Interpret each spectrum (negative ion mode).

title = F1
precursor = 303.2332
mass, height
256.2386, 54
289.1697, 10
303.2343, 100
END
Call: Ion formula probably C20H31O2-. A better scan would help confirm this. Retention 541 s.

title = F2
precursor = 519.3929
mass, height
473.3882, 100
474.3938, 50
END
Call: Composition C28H55O8-; not identified further. A better scan would help confirm this. Retention 545 s.

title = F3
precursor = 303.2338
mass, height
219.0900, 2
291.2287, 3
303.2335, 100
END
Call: Ion formula probably C20H31O2-. A better scan would help confirm this. Retention 546 s.

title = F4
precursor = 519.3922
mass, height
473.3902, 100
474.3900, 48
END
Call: Composition C28H55O8-; not identified further. A better scan would help confirm this. Retention 548 s.

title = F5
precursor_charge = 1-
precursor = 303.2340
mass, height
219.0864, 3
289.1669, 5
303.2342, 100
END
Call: Ion formula probably C20H31O2-. Retention 548 s.

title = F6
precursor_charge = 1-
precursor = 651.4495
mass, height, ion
119.0352, 100, C4H7O4-
179.0566, 77, C6H11O6-
651.4482, 59, C37H63O9- (precursor)
END
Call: Ion formula probably C37H63O9-. A better scan would help confirm this. Confidence 0.74. Retention 548 s.

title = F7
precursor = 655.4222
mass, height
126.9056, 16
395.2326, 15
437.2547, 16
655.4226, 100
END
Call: Composition C39H59O8-; not identified further. A better scan would help confirm this. Retention 550 s.

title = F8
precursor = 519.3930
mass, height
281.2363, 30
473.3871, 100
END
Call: Composition C28H55O8-; not identified further. A better scan would help confirm this. Retention 550 s.

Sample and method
Sample origin: Asparagopsis taxiformis
MS platform: Bruker timsTOF
Preparation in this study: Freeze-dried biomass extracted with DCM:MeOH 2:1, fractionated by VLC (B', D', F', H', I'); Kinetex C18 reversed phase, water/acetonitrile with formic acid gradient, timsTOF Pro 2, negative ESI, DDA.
Time: Winter
Sampling year: 2021
Material: gametophyte thalli
This injection: fractiontype: I'
Study: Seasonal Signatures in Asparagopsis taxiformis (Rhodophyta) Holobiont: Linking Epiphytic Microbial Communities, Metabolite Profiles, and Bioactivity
